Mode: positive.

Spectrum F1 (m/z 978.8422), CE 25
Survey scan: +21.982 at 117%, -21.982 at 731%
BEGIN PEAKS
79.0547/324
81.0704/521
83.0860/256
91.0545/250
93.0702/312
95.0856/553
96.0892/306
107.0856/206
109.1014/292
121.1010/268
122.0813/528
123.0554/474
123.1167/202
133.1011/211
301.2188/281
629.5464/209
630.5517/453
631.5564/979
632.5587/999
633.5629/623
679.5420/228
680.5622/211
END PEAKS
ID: Ion formula probably C63H112NO6+. A better scan would help confirm this. tR 16.3 min.
Peak formulas, by exact mass: 79.0547 = C6H7+ | 81.0704 = C6H9+ | 83.0860 = C6H11+ | 91.0545 = C7H7+ | 93.0702 = C7H9+ | 95.0856 = C7H11+ | 107.0856 = C8H11+ | 109.1014 = C8H13+ | 121.1010 = C9H13+ | 123.1167 = C9H15+ | 133.1011 = C10H13+ | 631.5564 = C40H73NO4+• | 633.5629 = C44H73O2+ | 680.5622 = C44H74NO4+

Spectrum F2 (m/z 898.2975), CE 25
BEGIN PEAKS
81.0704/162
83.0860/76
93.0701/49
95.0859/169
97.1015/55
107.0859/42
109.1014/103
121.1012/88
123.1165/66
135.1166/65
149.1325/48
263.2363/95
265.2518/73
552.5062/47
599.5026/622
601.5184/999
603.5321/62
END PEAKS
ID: Low-mass fragments fit 135.1166 C10H15+, 123.1165 C9H15+, 121.1012 C9H13+, 109.1014 C8H13+, 97.1015 C7H13+, 95.0859 C7H11+, 83.0860 C6H11+, 81.0704 C6H9+. The spectrum may be mixed. tR 16.3 min.

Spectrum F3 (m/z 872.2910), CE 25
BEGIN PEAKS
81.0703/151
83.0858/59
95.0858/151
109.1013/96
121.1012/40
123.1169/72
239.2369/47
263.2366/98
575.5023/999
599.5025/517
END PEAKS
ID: Low-mass fragments fit 123.1169 C9H15+, 109.1013 C8H13+, 95.0858 C7H11+, 83.0858 C6H11+, 81.0703 C6H9+. The spectrum may be mixed. tR 16.2 min.

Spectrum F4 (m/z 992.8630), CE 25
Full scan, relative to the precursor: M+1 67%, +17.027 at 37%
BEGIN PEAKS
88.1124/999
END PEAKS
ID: Ion formula probably C64H114NO6+. tR 16.3 min.

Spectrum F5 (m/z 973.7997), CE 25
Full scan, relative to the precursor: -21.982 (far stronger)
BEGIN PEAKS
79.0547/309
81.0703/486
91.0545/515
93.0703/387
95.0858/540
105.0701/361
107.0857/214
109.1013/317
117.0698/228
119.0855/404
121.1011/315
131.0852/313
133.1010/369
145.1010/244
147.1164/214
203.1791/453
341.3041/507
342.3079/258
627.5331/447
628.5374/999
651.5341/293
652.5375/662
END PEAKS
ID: Ion formula C63H106NO6+; adduct and structure open. Likely class: Glycerolipids. What was isolated is the M+1 isotope of that ion. tR 16.3 min.

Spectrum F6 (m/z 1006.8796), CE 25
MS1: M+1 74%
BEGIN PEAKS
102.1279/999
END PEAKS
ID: Ion formula probably C65H116NO6+. A better scan would help confirm this. tR 16.3 min.
Peak formulas, by exact mass: 102.1279 = C6H16N+

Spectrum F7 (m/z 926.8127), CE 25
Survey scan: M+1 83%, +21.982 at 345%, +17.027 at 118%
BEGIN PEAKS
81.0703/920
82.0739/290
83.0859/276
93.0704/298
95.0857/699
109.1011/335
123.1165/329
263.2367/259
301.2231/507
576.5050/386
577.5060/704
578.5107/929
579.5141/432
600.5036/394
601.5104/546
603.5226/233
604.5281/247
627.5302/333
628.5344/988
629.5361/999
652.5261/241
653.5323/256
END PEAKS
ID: Ion formula probably C59H108NO6+. tR 16.2 min.

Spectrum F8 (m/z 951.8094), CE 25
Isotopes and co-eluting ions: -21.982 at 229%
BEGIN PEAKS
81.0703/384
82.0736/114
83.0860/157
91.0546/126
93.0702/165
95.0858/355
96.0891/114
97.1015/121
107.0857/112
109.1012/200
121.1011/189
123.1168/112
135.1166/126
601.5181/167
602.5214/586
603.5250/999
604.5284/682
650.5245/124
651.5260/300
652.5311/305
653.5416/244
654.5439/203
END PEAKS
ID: Ion formula probably C60H107N2O6+. This ion alone may not settle the call. tR 16.3 min.
Peak formulas, by exact mass: 81.0703 = C6H9+ | 83.0860 = C6H11+ | 91.0546 = C7H7+ | 93.0702 = C7H9+ | 95.0858 = C7H11+ | 97.1015 = C7H13+ | 107.0857 = C8H11+ | 109.1012 = C8H13+ | 121.1011 = C9H13+ | 123.1168 = C9H15+ | 135.1166 = C10H15+ | 603.5250 = C41H67N2O+ | 604.5284 = C38H70NO4+ | 650.5245 = C38H70N2O6+• | 651.5260 = C42H69NO4+• | 652.5311 = C42H70NO4+ | 653.5416 = C42H71NO4+• | 654.5439 = C42H72NO4+

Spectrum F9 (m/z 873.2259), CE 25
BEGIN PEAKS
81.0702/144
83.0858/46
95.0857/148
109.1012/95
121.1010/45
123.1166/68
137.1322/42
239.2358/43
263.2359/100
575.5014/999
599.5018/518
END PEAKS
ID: Low-mass fragments fit 123.1166 C9H15+, 109.1012 C8H13+, 95.0857 C7H11+, 81.0702 C6H9+. The spectrum may be mixed. tR 16.2 min.

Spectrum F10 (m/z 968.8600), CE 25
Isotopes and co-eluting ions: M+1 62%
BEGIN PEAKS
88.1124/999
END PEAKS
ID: Ion formula probably C62H114NO6+. Likely class: Glycerolipids. tR 16.3 min.

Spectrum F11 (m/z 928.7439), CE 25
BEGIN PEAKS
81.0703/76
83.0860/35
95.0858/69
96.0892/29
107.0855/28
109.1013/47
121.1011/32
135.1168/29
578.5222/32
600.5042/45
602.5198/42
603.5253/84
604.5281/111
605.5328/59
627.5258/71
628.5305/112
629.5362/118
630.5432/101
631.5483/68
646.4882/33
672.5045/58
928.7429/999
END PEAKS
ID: Ion formula probably C59H100NaO6+. What was isolated is the M+1 isotope of that ion. The spectrum may be mixed. tR 16.3 min.

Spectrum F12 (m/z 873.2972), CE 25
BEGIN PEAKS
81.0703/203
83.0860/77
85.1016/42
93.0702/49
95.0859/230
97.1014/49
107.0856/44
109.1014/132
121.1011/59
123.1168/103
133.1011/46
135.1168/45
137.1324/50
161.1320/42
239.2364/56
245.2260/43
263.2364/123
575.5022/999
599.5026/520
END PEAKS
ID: Low-mass fragments fit 123.1168 C9H15+, 121.1011 C9H13+, 109.1014 C8H13+, 95.0859 C7H11+, 83.0860 C6H11+, 81.0703 C6H9+. The spectrum may be mixed. tR 16.3 min.

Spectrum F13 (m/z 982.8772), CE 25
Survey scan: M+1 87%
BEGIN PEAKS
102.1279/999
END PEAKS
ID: Ion formula probably C63H116NO6+. A better scan would help confirm this. tR 16.3 min.

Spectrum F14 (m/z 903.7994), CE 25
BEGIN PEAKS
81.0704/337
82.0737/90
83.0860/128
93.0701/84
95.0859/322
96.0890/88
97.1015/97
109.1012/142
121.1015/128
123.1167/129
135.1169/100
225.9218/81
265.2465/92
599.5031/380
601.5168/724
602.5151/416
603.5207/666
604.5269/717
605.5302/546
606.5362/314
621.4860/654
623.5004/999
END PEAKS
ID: Low-mass fragments fit 135.1169 C10H15+, 123.1167 C9H15+, 121.1015 C9H13+, 109.1012 C8H13+, 97.1015 C7H13+, 95.0859 C7H11+, 93.0701 C7H9+, 83.0860 C6H11+, 81.0704 C6H9+. The spectrum may be mixed. tR 16.3 min.

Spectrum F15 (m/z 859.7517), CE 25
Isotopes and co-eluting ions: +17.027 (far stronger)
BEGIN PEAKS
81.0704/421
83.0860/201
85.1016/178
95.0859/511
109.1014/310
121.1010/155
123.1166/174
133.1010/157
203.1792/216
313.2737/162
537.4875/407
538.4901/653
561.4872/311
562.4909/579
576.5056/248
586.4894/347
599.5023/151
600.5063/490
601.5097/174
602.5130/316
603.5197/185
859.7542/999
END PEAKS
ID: Ion formula probably C54H100NO6+. Likely class: Glycerolipids. What was isolated is the M+1 isotope of that ion. tR 16.3 min.

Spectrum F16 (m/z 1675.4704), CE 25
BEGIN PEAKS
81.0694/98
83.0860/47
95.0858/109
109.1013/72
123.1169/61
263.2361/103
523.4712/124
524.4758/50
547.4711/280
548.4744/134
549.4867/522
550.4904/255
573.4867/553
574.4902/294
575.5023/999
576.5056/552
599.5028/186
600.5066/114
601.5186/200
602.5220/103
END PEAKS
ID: Ion formula C106H196NO12+; adduct and structure open. This ion alone may not settle the call. Some main peaks are unassigned, so the spectrum may be mixed. tR 16.2 min.

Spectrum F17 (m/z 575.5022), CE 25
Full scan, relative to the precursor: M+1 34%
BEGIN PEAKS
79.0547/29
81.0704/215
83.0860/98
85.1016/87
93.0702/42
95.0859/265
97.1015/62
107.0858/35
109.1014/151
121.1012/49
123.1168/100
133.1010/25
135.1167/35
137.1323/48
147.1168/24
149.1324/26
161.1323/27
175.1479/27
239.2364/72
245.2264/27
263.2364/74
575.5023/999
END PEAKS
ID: Ion formula probably C37H67O4+. The call may need more than this one scan. tR 16.2 min.
Peak formulas, by exact mass: 79.0547 = C6H7+ | 81.0704 = C6H9+ | 83.0860 = C6H11+ | 85.1016 = C6H13+ | 93.0702 = C7H9+ | 95.0859 = C7H11+ | 97.1015 = C7H13+ | 107.0858 = C8H11+ | 109.1014 = C8H13+ | 121.1012 = C9H13+ | 123.1168 = C9H15+ | 133.1010 = C10H13+ | 135.1167 = C10H15+ | 137.1323 = C10H17+ | 147.1168 = C11H15+ | 149.1324 = C11H17+ | 161.1323 = C12H17+ | 175.1479 = C13H19+ | 239.2364 = C16H31O+ | 245.2264 = C18H29+ | 263.2364 = C18H31O+ | 575.5023 = precursor

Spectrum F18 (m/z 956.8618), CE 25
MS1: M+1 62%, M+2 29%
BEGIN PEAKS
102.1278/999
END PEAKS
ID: Ion formula probably C61H114NO6+. A better scan would help confirm this. tR 16.2 min.

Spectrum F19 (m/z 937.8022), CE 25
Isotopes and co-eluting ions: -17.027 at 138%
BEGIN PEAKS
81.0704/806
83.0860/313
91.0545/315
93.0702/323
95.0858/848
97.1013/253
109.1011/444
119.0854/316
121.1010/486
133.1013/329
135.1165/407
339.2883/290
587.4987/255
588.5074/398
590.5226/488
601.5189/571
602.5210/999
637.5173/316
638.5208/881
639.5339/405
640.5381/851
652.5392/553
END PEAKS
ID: Ion formula C60H106NO6+; adduct and structure open. Likely class: Glycerolipids. What was isolated is the M+1 isotope of that ion. tR 16.3 min.

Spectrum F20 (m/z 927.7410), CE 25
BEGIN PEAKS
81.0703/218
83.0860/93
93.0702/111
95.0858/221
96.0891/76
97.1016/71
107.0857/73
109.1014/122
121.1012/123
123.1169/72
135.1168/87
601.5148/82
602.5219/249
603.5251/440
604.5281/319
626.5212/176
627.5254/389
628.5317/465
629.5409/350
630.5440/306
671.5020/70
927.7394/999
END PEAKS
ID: Ion formula probably C59H100NaO6+. A better scan would help confirm this. Some main peaks are unassigned, so the spectrum may be mixed. The spectrum may be mixed. tR 16.3 min.

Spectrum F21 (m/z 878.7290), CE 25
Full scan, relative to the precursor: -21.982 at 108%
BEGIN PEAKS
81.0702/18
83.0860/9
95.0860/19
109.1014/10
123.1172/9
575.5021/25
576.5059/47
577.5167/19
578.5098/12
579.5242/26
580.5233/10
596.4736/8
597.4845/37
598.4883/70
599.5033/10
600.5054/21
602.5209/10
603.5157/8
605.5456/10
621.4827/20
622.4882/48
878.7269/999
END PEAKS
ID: Ion formula C55H98NaO6+; adduct and structure open. What was isolated is the M+1 isotope of that ion. tR 16.2 min.

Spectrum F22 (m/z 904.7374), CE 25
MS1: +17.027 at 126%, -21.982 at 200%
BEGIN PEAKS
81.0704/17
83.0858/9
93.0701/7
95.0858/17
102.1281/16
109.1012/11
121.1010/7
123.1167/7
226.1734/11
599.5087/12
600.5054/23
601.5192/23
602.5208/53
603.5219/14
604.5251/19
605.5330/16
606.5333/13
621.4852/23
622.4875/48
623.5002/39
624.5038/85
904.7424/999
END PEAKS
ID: Ion formula C56H99NNaO6+; adduct and structure open. This ion alone may not settle the call. tR 16.3 min.

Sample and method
Sample origin: Mus musculus
Mass spectrometer: Thermo Q Exactive Plus Orbitrap
This injection: material: liver; method: positive mode, reversed phase C18; treatment: 24 h fasting, no NAC; genotype: wild type; chromatography: Reversed phase; ACQUITY UPLC CSH C18 (100 x 2.1mm,1.7um)
Dataset: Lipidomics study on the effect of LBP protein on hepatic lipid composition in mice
